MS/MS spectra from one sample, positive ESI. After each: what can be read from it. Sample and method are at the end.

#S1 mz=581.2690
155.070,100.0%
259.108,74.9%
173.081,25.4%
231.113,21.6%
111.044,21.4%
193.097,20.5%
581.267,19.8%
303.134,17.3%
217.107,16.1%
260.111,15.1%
Formula candidates: C28H41N2O11+ (96% of fragment height). Retention 235 s.

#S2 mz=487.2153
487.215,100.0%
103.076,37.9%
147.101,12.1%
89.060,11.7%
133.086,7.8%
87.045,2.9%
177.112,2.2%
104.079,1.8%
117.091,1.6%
Likely formula C21H36O11 ([M+Na]+, ion C21H36NaO11+). Another ion of the same compound would help confirm this. Estimated probability 0.89. Retention 236 s.
Peak formulas, by exact mass: m/z 487.215 C21H36NaO11+ (precursor) | m/z 177.112 C8H17O4+ | m/z 147.101 C7H15O3+ | m/z 117.091 C6H13O2+ | m/z 103.076 C5H11O2+ | m/z 89.060 C4H9O2+ | m/z 87.045 C4H7O2+

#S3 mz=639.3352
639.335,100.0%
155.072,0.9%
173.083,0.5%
[M+K]+ of C28H56O13; best candidate, uncertain: C=CCOCCOCCOCCOCCOCCOCCOCCOCCOCCOCCOCCOCCOC. Likely class: Organooxygen compounds. Another ion of the same compound would help confirm this. Estimated probability 0.51. Retention 237 s.

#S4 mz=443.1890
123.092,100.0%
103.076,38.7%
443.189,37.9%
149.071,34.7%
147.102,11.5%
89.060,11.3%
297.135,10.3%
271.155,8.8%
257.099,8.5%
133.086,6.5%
Ion formula C19H32NaO10+; adduct and structure open. Another ion of the same compound would help confirm this. Much of the strong signal is not assigned to this ion. Retention 235 s.

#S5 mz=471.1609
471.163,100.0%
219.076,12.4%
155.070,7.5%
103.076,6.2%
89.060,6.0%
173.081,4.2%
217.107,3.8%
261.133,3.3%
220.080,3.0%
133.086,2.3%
Low-mass fragments fit 89.060 C4H9O2+. Formula candidates: C20H27N2O11+ (87% of fragment height). Retention 241 s.

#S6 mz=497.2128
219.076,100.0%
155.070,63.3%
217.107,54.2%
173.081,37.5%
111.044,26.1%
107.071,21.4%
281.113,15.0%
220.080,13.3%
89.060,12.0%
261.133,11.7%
Probably not a sample metabolite as such: magnesium adduct ion, MgC17H37N4O9S+. Estimated probability 0.82. Retention 241 s.

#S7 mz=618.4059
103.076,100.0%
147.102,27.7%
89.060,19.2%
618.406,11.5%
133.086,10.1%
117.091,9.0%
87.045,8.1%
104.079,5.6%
[M+NH4]+ of C28H56O13; best candidate, uncertain: C=CCOCCOCCOCCOCCOCCOCCOCCOCCOCCOCCOCCOCCOC. Likely class: Organooxygen compounds. Estimated probability 0.57. Retention 237 s.
Peak formulas, by exact mass: m/z 618.406 C28H60NO13+ (precursor) | m/z 147.102 C7H15O3+ | m/z 117.091 C6H13O2+ | m/z 103.076 C5H11O2+ | m/z 89.060 C4H9O2+ | m/z 87.045 C4H7O2+
Candidates for C28H56O13 [M+NH4]+, with the chance of each: C=CCOCCOCCOCCOCCOCCOCCOCCOCCOCCOCCOCCOCCOC 57% | COCCOCCOCCOCCOCCOCCOCCOCCOCCOCCOCCOC1CCCCO1 5% | C=COCCCOCCOCCOCCOCCOCCOCCOCCOCCOCCOCCOCCOC 3% | something else 35%

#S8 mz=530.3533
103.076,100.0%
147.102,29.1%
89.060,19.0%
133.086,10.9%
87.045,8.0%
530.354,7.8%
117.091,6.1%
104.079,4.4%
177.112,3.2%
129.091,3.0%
[M+NH4]+ of C24H48O11; best candidate, uncertain: C=CCOCCOCCOCCOCCOCCOCCOCCOCCOCCOCCOC. Likely class: Organooxygen compounds. Estimated probability 0.55. Retention 237 s.
Peak formulas, by exact mass: m/z 530.354 C24H52NO11+ (precursor) | m/z 147.102 C7H15O3+ | m/z 117.091 C6H13O2+ | m/z 103.076 C5H11O2+ | m/z 89.060 C4H9O2+ | m/z 87.045 C4H7O2+
Candidates for C24H48O11 [M+NH4]+, with the chance of each: C=CCOCCOCCOCCOCCOCCOCCOCCOCCOCCOCCOC 55% | C=COCCCOCCOCCOCCOCCOCCOCCOCCOCCOCCOC 3% | something else 42%

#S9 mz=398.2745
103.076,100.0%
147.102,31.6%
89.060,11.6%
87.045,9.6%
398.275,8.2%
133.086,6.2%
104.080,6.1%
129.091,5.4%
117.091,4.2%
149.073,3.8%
[M+NH4]+ of C18H36O8; best candidate, uncertain: C=CCOCCOCCOCCOCCOCCOCCOCCOC. Likely class: Organooxygen compounds. Estimated probability 0.68. Retention 239 s.
Peak formulas, by exact mass: m/z 398.275 C18H40NO8+ (precursor) | m/z 147.102 C7H15O3+ | m/z 129.091 C7H13O2+ | m/z 117.091 C6H13O2+ | m/z 103.076 C5H11O2+ | m/z 89.060 C4H9O2+ | m/z 87.045 C4H7O2+
Candidates for C18H36O8 [M+NH4]+, with the chance of each: C=CCOCCOCCOCCOCCOCCOCCOCCOC 68% | something else 32%

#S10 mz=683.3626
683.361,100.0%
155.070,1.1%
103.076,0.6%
Likely formula C30H60O14 ([M+K]+, ion C30H60KO14+). Another ion of the same compound would help confirm this. Estimated probability 0.89. Retention 240 s.
Peak formulas, by exact mass: m/z 683.361 C30H60KO14+ (precursor) | m/z 103.076 C5H11O2+

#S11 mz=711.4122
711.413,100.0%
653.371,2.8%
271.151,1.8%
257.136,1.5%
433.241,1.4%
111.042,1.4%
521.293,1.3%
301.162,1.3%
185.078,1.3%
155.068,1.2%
Ion formula probably C32H64NaO15+. Estimated probability 0.65. Retention 242 s.
Peak formulas, by exact mass: m/z 711.413 C32H64NaO15+ (precursor) | m/z 521.293 C23H46NaO11+ | m/z 433.241 C19H38NaO9+ | m/z 185.078 C7H14NaO4+ | m/z 111.042 C4H8NaO2+
Candidates for C32H64O15 [M+Na]+, with the chance of each: C=CCOCCOCCOCCOCCOCCOCCOCCOCCOCCOCCOCCOCCOCCOCCOC 23% | something else 77%

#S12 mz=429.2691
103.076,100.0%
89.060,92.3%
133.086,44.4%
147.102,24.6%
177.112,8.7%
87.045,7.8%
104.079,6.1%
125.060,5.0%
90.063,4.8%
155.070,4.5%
Likely nonaethylene glycol monomethyl ether, COCCOCCOCCOCCOCCOCCOCCOCCOCCO (C19H40O10, [M+H]+). Likely class: Organooxygen compounds. Estimated probability 0.76. Retention 237 s.
Peak formulas, by exact mass: m/z 177.112 C8H17O4+ | m/z 147.102 C7H15O3+ (*CCOCCOCCOC) | m/z 125.060 C7H9O2+ | m/z 103.076 C5H11O2+ (*CCOCCOC) | m/z 89.060 C4H9O2+ | m/z 87.045 C4H7O2+
Candidates for C19H40O10 [M+H]+, with the chance of each: nonaethylene glycol monomethyl ether, COCCOCCOCCOCCOCCOCCOCCOCCOCCO 76% | something else 24%

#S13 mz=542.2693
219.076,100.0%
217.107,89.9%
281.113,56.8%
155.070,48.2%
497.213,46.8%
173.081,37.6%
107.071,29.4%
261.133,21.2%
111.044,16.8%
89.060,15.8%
Mass differences fit C2H7N to 497.213. Low-mass fragments fit 89.060 C4H9O2+. Retention 237 s.

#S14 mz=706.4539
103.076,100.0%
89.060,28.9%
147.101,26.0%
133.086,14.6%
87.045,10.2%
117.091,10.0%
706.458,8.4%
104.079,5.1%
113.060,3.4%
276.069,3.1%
Ion formula probably C32H68NO15+. Estimated probability 0.78. Retention 241 s.
Peak formulas, by exact mass: m/z 706.458 C32H68NO15+ (precursor) | m/z 147.101 C7H15O3+ | m/z 117.091 C6H13O2+ | m/z 103.076 C5H11O2+ | m/z 89.060 C4H9O2+ | m/z 87.045 C4H7O2+
Candidates for C32H64O15 [M+NH4]+, with the chance of each: C=CCOCCOCCOCCOCCOCCOCCOCCOCCOCCOCCOCCOCCOCCOCCOC 30% | COCCOCCOCCOCCOCCOCCOCCOCCOCCOCCOCCOCCOCCOC1CCCCO1 (in silico) 3% | C=C(C)OCCOCCOCCOCCOCCOCCOCCOCCOCCOCCOCCOCCOCCOCCOC (in silico) 3% | something else 64%

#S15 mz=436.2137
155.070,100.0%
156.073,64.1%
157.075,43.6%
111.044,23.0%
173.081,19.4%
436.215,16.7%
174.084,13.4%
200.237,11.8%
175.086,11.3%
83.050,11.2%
Probably not a sample metabolite as such: magnesium adduct ion, MgC16H34N3O9+. Estimated probability 0.76. Retention 241 s.

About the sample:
Species: Homo sapiens
Mass spectrometer: Q Exactive
Study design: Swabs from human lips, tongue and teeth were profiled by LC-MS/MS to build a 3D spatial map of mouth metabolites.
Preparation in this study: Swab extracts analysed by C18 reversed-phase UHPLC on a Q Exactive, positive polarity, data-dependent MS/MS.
Material: mouth swab
Method: C18 RP-UHPLC, Q Exactive, positive mode
Project: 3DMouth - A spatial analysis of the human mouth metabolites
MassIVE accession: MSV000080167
